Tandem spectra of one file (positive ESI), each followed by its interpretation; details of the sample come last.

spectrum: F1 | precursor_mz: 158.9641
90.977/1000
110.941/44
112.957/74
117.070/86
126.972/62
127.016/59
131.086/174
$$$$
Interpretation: Reads as inorganic or metal-containing ion. Estimated probability 0.80. Observed at 19.8 min.

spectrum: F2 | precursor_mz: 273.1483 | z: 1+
57.070/96 C4H9+
61.029/157 C2H5O2+
69.034/143 C4H5O+
90.977/46
105.070/270 C8H9+
129.018/1000
139.003/140
143.086/172 C11H11+
157.013/144
157.101/344 C12H13+
171.117/51 C13H15+
185.133/289 C14H17+ (loss of C3H4O3)
195.117/127 C15H15+ (loss of C2H6O3)
199.112/76 C14H15O+ (loss of C3H6O2)
213.128/522 C15H17O+ (loss of C2H4O2)
227.107/151 C15H15O2+ (loss of C2H6O)
241.122/205 C16H17O2+ (loss of CH4O)
255.175/54
$$$$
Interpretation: The ion is C17H21O3+. Estimated probability 0.99. Observed at 19.7 min.

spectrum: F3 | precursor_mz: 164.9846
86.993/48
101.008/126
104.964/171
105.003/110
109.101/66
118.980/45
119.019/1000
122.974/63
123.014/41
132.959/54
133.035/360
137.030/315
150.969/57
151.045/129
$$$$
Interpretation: Neutral losses: C2H4O2 to 104.964. Observed at 19.8 min.

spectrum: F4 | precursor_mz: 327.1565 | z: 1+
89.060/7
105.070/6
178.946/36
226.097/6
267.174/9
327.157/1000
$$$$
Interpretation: Ion formula probably C18H24NaO4+. Observed at 19.7 min.

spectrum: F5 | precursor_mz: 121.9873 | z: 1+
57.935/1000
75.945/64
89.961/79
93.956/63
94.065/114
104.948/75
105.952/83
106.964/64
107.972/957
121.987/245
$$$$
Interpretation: Reads as inorganic or metal-containing ion. Estimated probability 0.80. Observed at 19.8 min.

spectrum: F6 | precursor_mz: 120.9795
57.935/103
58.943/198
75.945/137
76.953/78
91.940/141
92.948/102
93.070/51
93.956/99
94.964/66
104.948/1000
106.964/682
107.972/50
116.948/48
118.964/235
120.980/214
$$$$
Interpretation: Reads as inorganic or metal-containing ion. Estimated probability 0.80. Observed at 19.7 min.

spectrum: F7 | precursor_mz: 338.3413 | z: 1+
55.055/190 C4H7+
57.070/673 C4H9+
67.054/225 C5H7+
69.070/691 C5H9+
71.086/498 C5H11+
81.070/545 C6H9+
83.086/931 C6H11+
85.101/368 C6H13+
86.060/101 C4H8NO+
93.070/127 C7H9+
95.086/636 C7H11+
97.065/231 C6H9O+
97.101/1000 C7H13+
100.076/326 C5H10NO+
107.086/200 C8H11+
109.101/509 C8H13+
111.080/206 C7H11O+
111.117/497 C8H15+
114.092/394 C6H12NO+
121.101/364 C9H13+
123.117/218 C9H15+
125.096/227 C8H13O+
125.133/180 C9H17+
128.107/253 C7H14NO+
135.117/478 C10H15+
137.133/142 C10H17+
139.112/198 C9H15O+
142.123/173 C8H16NO+
149.133/458 C11H17+
156.139/126 C9H18NO+
163.148/225 C12H19+
177.164/149 C13H21+
184.170/96 C11H22NO+
303.305/348 C22H39+ (loss of H2O + NH3)
321.316/336 C22H41O+ (loss of NH3)
338.342/617 C22H44NO+ (precursor)
$$$$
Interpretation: Ion C22H44NO+, likely [M+H]+ of C22H43NO; structure open. Estimated probability 0.95. Observed at 20.0 min.

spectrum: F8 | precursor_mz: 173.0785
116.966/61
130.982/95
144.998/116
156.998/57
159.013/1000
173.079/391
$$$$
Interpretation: Ion formula probably C6H14NaO4+. This ion alone may not settle the call. Some main peaks are unassigned, so the spectrum may be mixed. Observed at 19.8 min.

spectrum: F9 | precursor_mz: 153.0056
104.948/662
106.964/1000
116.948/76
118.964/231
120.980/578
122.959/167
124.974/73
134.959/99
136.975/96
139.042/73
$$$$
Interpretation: Reads as inorganic or metal-containing ion. Estimated probability 0.80. Observed at 19.9 min.

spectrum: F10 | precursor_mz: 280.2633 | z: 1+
55.055/203 C4H7+
57.070/308 C4H9+
67.054/398 C5H7+
69.070/510 C5H9+
71.086/159 C5H11+
81.070/939 C6H9+
83.086/685 C6H11+
85.101/147 C6H13+
93.070/198 C7H9+
95.086/1000 C7H11+
97.065/170 C6H9O+
97.101/525 C7H13+
100.076/219 C5H10NO+
107.086/216 C8H11+
109.101/755 C8H13+
114.091/313 C6H12NO+
119.086/134 C9H11+
121.101/264 C9H13+
123.117/424 C9H15+
128.107/215 C7H14NO+
133.101/408 C10H13+
135.117/304 C10H15+
137.096/143 C9H13O+
137.133/217 C10H17+
147.117/265 C11H15+
149.133/337 C11H17+
151.149/200 C11H19+
161.133/199
163.148/222 C12H19+
165.164/139 C12H21+
175.149/195
179.180/230 C13H23+
189.164/135
245.226/934 C18H29+ (loss of H2O + NH3)
263.237/928 C18H31O+ (loss of NH3)
280.264/576 C18H34NO+ (precursor)
$$$$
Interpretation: The ion is C18H34NO+. Estimated probability 1.00. Observed at 19.7 min.

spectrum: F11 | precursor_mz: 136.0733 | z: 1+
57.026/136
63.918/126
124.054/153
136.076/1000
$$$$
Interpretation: Ion formula probably C6H11NNaO+. Observed at 19.8 min.

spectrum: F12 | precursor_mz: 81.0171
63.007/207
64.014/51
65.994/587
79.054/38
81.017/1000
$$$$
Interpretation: Neutral losses: H2O to 63.007. Observed at 19.8 min.

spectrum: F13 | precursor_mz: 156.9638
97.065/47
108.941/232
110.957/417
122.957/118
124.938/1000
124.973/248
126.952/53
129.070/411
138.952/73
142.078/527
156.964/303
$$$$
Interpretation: Reads as inorganic or metal-containing ion. Estimated probability 0.80. Observed at 19.9 min.

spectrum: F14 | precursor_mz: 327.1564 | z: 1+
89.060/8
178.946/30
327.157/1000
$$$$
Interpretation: Ion formula probably C18H24NaO4+. A better scan would help confirm this. Observed at 19.9 min.

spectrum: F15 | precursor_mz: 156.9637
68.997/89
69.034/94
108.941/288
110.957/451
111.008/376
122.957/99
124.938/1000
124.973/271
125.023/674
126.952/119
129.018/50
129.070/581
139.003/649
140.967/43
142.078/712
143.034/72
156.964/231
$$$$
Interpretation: Reads as inorganic or metal-containing ion. A better scan would help confirm this. Estimated probability 0.78. Observed at 19.7 min.

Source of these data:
MS platform: Q Exactive HF
Study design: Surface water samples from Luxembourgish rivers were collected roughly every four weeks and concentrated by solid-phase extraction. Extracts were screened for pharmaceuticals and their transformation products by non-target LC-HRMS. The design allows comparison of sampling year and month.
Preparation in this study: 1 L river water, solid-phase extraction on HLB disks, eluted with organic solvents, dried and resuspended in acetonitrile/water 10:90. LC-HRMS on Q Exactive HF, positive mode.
Setting: river, Luxembourg monitoring
Extract: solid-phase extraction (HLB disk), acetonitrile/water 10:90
Material: river surface water
Method: LC-HRMS Q Exactive HF, positive mode
Study: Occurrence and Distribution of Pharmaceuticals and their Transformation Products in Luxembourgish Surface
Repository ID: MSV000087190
